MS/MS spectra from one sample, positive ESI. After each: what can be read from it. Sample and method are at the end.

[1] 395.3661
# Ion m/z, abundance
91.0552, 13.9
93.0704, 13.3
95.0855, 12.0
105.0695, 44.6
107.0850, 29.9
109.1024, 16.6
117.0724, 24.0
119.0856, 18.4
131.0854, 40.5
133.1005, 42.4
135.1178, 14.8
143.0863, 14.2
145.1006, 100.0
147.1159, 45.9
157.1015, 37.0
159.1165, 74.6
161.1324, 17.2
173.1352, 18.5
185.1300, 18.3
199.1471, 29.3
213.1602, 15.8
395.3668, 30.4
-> C29H47+; most likely C29H50O2 as [M+H-2H2O]+. No structure assigned. Likely class: Steroids and steroid derivatives. (p = 0.86). Elutes at 592 s.
Peak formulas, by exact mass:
- m/z 395.3668 C29H47+ precursor
- m/z 199.1471 C15H19+
- m/z 161.1324 C12H17+
- m/z 159.1165 C12H15+
- m/z 157.1015 C12H13+
- m/z 147.1159 C11H15+
- m/z 145.1006 C11H13+
- m/z 133.1005 C10H13+
- m/z 131.0854 C10H11+
- m/z 119.0856 C9H11+
- m/z 107.0850 C8H11+
- m/z 105.0695 C8H9+
- m/z 95.0855 C7H11+
- m/z 93.0704 C7H9+

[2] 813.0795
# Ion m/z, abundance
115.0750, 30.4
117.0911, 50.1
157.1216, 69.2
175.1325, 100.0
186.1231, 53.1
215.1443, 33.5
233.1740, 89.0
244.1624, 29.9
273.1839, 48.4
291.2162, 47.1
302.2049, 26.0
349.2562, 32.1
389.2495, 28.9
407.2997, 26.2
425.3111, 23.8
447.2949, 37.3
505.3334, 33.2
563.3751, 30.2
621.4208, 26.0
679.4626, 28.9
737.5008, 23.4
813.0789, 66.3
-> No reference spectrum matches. No formula scored well. Fragments with one fitting formula: 117.0911 C6H13O2+, 115.0750 C6H11O2+. Elutes at 595 s.

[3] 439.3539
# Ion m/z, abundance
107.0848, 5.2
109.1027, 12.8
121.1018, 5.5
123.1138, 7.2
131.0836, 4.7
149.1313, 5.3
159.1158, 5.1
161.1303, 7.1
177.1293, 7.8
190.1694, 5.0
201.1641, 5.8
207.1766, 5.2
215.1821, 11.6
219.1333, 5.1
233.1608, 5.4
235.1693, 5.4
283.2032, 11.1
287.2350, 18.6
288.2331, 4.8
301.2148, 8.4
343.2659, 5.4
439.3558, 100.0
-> The ion is C30H47O2+. This scan alone may not settle the call. Elutes at 577 s.

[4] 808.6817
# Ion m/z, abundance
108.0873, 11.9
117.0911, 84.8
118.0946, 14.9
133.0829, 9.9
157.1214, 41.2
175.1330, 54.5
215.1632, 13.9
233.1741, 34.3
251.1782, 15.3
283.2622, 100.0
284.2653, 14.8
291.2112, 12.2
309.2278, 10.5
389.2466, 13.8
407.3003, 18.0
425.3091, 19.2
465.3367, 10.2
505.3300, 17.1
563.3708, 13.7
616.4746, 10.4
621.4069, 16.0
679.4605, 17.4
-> Tentatively CCCCCCCCCCCCCCCC(=O)OCCOCCOCCOCCOCCOCCOCCOCCOCCCCCCCCCCCCC or a related isomer (C45H90O10, [M+NH4]+). This scan alone may not settle the call. (p = 0.58). Elutes at 594 s.
Ranked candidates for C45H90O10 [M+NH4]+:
- CCCCCCCCCCCCCCCC(=O)OCCOCCOCCOCCOCCOCCOCCOCCOCCCCCCCCCCCCC, p=0.58
- not listed, p=0.42
Peak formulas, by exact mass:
- m/z 425.3091 C21H45O8+
- m/z 407.3003 C21H43O7+
- m/z 309.2278 C15H33O6+
- m/z 291.2112 C22H27+
- m/z 283.2622 C18H35O2+
- m/z 251.1782 C19H23+
- m/z 233.1741 C12H25O4+
- m/z 215.1632 C12H23O3+
- m/z 175.1330 C9H19O3+
- m/z 157.1214 C9H17O2+
- m/z 117.0911 C6H13O2+

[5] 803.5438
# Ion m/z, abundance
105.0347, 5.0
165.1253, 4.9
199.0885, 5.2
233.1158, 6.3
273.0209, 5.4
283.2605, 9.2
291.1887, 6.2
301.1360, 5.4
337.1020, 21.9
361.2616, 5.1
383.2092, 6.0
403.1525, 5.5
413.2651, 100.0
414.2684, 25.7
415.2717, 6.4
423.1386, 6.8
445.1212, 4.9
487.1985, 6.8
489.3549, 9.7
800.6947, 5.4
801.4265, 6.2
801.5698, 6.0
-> Ion formula probably C48H76NaO8+. (p = 0.57). Elutes at 584 s.
Peak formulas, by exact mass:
- m/z 413.2651 C24H38NaO4+
- m/z 337.1020 C18H18NaO5+
- m/z 233.1158 C14H17O3+
- m/z 165.1253 C9H18NaO+

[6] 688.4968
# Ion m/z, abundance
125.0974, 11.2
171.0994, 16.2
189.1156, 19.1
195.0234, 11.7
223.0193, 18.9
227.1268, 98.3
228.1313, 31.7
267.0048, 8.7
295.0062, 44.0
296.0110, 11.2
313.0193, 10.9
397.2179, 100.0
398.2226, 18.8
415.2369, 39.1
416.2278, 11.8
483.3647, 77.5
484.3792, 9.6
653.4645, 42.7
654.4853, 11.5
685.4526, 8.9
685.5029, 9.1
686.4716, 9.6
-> The ion is C37H70NO10+. This scan alone may not settle the call. Elutes at 573 s.

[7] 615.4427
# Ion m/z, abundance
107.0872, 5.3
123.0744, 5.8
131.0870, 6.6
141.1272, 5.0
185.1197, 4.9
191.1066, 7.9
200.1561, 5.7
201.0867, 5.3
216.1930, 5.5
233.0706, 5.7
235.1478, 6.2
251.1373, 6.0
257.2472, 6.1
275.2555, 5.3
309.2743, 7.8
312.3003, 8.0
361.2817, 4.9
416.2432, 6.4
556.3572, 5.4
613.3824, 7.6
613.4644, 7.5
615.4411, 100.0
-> Ion formula probably C32H64NaO9+. This ion alone may not settle the call. Elutes at 569 s.

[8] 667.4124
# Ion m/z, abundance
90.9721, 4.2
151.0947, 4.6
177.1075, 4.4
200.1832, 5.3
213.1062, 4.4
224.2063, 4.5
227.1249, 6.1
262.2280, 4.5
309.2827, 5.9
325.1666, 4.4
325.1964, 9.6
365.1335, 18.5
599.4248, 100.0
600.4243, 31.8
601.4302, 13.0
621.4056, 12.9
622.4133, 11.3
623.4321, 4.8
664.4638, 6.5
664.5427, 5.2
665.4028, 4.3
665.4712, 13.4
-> Ion formula probably C38H60NaO8+. This scan alone may not settle the call. (p = 0.70). Elutes at 587 s.
Peak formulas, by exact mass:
- m/z 365.1335 C20H22NaO5+
- m/z 325.1964 C16H30NaO5+
- m/z 227.1249 C10H20NaO4+

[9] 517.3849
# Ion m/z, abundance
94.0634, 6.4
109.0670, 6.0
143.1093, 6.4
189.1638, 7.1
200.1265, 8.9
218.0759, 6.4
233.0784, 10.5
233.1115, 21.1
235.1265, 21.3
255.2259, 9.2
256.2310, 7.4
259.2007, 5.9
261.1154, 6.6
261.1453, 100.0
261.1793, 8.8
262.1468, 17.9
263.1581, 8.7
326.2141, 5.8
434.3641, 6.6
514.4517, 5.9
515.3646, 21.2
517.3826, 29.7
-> C30H54NaO5+; most likely C30H54O5 as [M+Na]+. No structure assigned. This scan alone may not settle the call. (p = 0.92). Elutes at 591 s.
Peak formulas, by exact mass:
- m/z 517.3826 C30H54NaO5+ precursor
- m/z 261.1453 C14H22NaO3+
- m/z 233.0784 C11H14NaO4+
- m/z 189.1638 C14H21+

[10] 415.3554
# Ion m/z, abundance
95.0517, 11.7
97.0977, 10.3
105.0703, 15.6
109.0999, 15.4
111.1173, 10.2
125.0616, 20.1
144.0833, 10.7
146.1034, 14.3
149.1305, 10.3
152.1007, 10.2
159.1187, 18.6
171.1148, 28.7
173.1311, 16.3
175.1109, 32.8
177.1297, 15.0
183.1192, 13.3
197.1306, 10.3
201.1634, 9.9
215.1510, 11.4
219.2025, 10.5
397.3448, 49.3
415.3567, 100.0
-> The ion is C28H47O2+. Elutes at 588 s.

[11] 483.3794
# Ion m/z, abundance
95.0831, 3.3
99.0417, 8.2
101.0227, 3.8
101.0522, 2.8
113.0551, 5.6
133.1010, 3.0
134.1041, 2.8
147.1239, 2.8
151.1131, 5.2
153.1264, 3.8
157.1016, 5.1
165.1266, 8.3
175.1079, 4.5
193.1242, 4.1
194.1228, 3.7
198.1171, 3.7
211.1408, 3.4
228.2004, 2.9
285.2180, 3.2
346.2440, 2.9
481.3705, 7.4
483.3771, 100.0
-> Ion formula probably C30H52NaO3+. This scan alone may not settle the call. Elutes at 587 s.

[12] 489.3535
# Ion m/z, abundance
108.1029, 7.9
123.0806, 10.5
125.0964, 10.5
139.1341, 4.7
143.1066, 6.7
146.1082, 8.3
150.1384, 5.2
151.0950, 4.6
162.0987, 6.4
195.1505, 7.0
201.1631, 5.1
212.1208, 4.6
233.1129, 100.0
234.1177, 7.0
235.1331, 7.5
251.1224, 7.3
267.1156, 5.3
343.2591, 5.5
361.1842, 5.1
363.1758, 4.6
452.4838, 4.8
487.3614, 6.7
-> C28H50NaO5+; most likely C28H50O5 as [M+Na]+. No structure assigned. This scan alone may not settle the call. (p = 0.84). Elutes at 585 s.
Peak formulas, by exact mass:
- m/z 343.2591 C21H36NaO2+
- m/z 235.1331 C14H19O3+
- m/z 233.1129 C12H18NaO3+
- m/z 201.1631 C15H21+
- m/z 143.1066 C8H15O2+
- m/z 125.0964 C8H13O+
- m/z 123.0806 C8H11O+

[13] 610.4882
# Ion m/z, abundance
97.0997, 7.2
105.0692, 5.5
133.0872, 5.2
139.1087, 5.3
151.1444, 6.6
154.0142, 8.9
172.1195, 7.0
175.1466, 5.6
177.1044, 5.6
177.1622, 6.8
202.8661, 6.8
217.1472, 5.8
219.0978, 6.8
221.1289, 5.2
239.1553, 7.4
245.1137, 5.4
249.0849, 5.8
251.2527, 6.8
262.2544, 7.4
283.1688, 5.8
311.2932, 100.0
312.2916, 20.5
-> Tentatively CCCCCCCCCCCCCCCCCC(=O)OCCOCCOCCOCCOCCOCCOCCO or a related isomer (C32H64O9, [M+NH4]+). Likely class: Fatty Acyls. This scan alone may not settle the call. (p = 0.51). Elutes at 569 s.
Ranked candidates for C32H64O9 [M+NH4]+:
- CCCCCCCCCCCCCCCCCC(=O)OCCOCCOCCOCCOCCOCCOCCO, p=0.51
- not listed, p=0.49
Peak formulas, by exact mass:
- m/z 311.2932 C20H39O2+
- m/z 283.1688 C19H23O2+
- m/z 175.1466 C13H19+
- m/z 105.0692 C8H9+

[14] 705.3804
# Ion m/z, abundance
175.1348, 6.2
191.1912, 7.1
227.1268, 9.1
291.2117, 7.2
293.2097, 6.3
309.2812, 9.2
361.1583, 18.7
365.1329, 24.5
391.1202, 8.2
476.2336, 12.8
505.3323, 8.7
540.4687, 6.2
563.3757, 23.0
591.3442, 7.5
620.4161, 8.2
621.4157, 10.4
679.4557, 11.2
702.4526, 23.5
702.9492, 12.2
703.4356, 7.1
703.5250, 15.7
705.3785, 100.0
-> Ion formula probably C36H58NaO12+. This scan alone may not settle the call. Elutes at 570 s.

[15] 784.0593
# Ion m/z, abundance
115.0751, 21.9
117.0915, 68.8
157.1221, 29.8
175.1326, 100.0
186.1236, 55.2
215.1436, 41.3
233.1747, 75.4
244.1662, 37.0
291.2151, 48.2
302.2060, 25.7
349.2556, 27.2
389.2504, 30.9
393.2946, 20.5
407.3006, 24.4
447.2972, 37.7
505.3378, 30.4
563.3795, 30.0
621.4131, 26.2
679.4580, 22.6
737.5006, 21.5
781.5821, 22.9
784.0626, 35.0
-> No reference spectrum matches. No formula scored well. Fragments with one fitting formula: 157.1221 C9H17O2+, 117.0915 C6H13O2+, 115.0751 C6H11O2+. Elutes at 582 s.

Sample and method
Organism or sample type: Homo sapiens
MS platform: maXis
Study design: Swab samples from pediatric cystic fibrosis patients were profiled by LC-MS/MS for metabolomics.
Clinical group: pediatric cystic fibrosis
Method: maXis LC-MS/MS
Title: Pediatric CF samples
Tags: Cystic fibrosis, pediatric
Accession: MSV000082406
